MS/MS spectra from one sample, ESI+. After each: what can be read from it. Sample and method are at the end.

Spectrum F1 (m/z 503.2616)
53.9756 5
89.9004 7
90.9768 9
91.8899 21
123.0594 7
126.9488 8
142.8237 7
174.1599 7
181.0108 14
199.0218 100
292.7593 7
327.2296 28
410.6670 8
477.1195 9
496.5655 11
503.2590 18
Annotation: Best ion formula, uncertain: C26H40NaO8+. Retention 5.5 min.
Peak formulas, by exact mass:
503.2590 = C26H40NaO8+ precursor
327.2296 = C20H32NaO2+
199.0218 = C6H8NaO6+
181.0108 = C6H6NaO5+

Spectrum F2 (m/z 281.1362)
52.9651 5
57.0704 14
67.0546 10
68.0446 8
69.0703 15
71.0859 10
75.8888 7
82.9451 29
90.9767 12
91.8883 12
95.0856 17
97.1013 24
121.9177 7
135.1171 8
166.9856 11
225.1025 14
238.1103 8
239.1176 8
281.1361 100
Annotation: By mass alone: 135.1171 C10H15+, 97.1013 C7H13+, 95.0856 C7H11+, 71.0859 C5H11+, 69.0703 C5H9+, 67.0546 C5H7+, 57.0704 C4H9+. No confident formula. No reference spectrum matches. Retention 5.5 min.

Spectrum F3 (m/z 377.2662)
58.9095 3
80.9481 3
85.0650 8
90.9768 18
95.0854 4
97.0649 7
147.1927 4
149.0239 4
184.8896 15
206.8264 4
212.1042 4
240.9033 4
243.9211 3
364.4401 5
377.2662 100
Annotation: Best ion formula, uncertain: C21H38NaO4+. This ion alone may not settle the call. Retention 6.2 min.

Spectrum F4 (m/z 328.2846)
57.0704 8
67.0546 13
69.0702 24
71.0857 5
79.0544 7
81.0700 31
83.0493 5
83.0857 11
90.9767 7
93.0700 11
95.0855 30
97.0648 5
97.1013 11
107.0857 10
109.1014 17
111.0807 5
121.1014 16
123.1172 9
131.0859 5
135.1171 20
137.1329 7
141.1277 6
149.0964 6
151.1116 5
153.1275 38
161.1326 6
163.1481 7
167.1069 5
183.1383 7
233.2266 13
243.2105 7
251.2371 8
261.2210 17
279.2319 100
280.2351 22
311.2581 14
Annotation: Tentatively the lipid FA 18:2;O methyl ester (C19H34O3, [M+NH4]+). Retention 6.6 min.
Peak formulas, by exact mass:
311.2581 = C19H35O3+
279.2319 = C18H31O2+
261.2210 = C18H29O+
251.2371 = C17H31O+
243.2105 = C18H27+
233.2266 = C17H29+
183.1383 = C11H19O2+
167.1069 = C10H15O2+
163.1481 = C12H19+
161.1326 = C12H17+
153.1275 = C10H17O+
151.1116 = C10H15O+
149.0964 = C10H13O+
141.1277 = C9H17O+
137.1329 = C10H17+
135.1171 = C10H15+
131.0859 = C10H11+
123.1172 = C9H15+
121.1014 = C9H13+
111.0807 = C7H11O+
109.1014 = C8H13+
107.0857 = C8H11+
97.1013 = C7H13+
97.0648 = C6H9O+
95.0855 = C7H11+
93.0700 = C7H9+
83.0857 = C6H11+
83.0493 = C5H7O+
81.0700 = C6H9+
79.0544 = C6H7+
71.0857 = C5H11+
69.0702 = C5H9+
67.0546 = C5H7+
57.0704 = C4H9+

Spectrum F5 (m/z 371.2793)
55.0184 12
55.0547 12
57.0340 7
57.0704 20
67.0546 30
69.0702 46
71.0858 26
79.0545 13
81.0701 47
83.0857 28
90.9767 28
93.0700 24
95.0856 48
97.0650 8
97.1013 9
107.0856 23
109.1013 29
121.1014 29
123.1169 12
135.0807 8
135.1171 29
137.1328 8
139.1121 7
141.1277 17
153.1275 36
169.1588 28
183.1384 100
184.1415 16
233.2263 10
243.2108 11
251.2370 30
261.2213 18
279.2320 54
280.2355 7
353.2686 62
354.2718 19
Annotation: Tentatively the lipid MG 18:2;O (C21H38O5, [M+H]+). Retention 5.5 min.
Peak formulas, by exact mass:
353.2686 = C21H37O4+
279.2320 = C18H31O2+
261.2213 = C18H29O+
251.2370 = C17H31O+
243.2108 = C18H27+
233.2263 = C17H29+
183.1384 = C11H19O2+
169.1588 = C11H21O+
153.1275 = C10H17O+
141.1277 = C9H17O+
139.1121 = C9H15O+
137.1328 = C10H17+
135.1171 = C10H15+
135.0807 = C9H11O+
123.1169 = C9H15+
121.1014 = C9H13+
109.1013 = C8H13+
107.0856 = C8H11+
97.1013 = C7H13+
97.0650 = C6H9O+
95.0856 = C7H11+
93.0700 = C7H9+
83.0857 = C6H11+
81.0701 = C6H9+
79.0545 = C6H7+
71.0858 = C5H11+
69.0702 = C5H9+
67.0546 = C5H7+
57.0704 = C4H9+
57.0340 = C3H5O+
55.0547 = C4H7+
55.0184 = C3H3O+

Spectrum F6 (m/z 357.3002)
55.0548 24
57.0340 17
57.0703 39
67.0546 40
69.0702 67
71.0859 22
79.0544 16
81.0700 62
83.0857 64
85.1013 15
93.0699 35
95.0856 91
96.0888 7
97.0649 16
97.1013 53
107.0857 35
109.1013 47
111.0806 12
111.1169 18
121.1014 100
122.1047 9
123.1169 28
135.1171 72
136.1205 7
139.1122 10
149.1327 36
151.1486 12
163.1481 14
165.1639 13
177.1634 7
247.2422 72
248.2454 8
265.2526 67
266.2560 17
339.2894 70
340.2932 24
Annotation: Tentatively the lipid MG 18:1 (C21H40O4, [M+H]+). Retention 6.6 min.
Peak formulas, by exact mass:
339.2894 = C21H39O3+
265.2526 = C18H33O+
247.2422 = C18H31+
177.1634 = C13H21+
165.1639 = C12H21+
163.1481 = C12H19+
151.1486 = C11H19+
149.1327 = C11H17+
139.1122 = C9H15O+
135.1171 = C10H15+
123.1169 = C9H15+
121.1014 = C9H13+
111.1169 = C8H15+
111.0806 = C7H11O+
109.1013 = C8H13+
107.0857 = C8H11+
97.1013 = C7H13+
97.0649 = C6H9O+
95.0856 = C7H11+
93.0699 = C7H9+
85.1013 = C6H13+
83.0857 = C6H11+
81.0700 = C6H9+
79.0544 = C6H7+
71.0859 = C5H11+
69.0702 = C5H9+
67.0546 = C5H7+
57.0703 = C4H9+
57.0340 = C3H5O+
55.0548 = C4H7+

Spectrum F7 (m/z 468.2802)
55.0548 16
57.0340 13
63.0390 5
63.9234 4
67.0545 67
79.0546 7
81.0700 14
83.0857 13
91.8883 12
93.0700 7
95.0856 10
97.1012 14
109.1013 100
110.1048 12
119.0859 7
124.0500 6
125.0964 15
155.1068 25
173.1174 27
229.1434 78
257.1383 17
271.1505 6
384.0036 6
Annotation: Formula candidates: C21H42NO10+ (86% of fragment height). The first would be C21H38O10 as [M+NH4]+. Assuming C21H42NO10+: fragment formulas: 257.1383 C13H21O5+, 229.1434 C12H21O4+, 173.1174 C9H17O3+, 155.1068 C9H15O2+, 125.0964 C8H13O+, 119.0859 C9H11+, 109.1013 C8H13+, 97.1012 C7H13+, 95.0856 C7H11+, 93.0700 C7H9+, 83.0857 C6H11+, 81.0700 C6H9+, 79.0546 C6H7+, 67.0545 C5H7+, 57.0340 C3H5O+, 55.0548 C4H7+. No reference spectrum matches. Retention 5.4 min.

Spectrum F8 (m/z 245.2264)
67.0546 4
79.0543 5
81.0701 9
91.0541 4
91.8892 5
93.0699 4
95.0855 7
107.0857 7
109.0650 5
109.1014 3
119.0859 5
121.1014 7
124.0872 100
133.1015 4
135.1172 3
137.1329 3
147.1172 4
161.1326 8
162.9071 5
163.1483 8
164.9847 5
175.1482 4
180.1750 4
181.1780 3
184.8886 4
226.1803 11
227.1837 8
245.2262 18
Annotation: Ion formula C18H29+; adduct and structure open. Much of the strong signal is not assigned to this ion. Retention 6.2 min.

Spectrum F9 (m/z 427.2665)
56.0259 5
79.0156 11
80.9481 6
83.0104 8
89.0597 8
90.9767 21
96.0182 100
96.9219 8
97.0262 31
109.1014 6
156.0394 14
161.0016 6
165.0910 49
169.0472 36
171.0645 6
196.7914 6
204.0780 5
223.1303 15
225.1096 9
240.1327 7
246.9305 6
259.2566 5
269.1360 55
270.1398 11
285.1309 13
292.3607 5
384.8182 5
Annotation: By mass alone: 109.1014 C8H13+, 89.0597 C4H9O2+. Formula candidates: C21H40NaO7+ (75% of fragment height). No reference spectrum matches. Retention 6.0 min.

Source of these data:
Source: Mus musculus
Instrument: Q Exactive
Preparation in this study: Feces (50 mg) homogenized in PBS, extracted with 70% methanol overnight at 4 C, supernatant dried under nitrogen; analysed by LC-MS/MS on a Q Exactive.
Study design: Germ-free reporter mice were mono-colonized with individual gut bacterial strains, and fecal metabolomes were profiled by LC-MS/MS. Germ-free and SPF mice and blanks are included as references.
Material: feces
Genotype: germ-free
Treatment: none (germ-free)
Dataset: Mono-Colonized GF Reporter Mice
Keywords: Germ-free, Mouse
Repository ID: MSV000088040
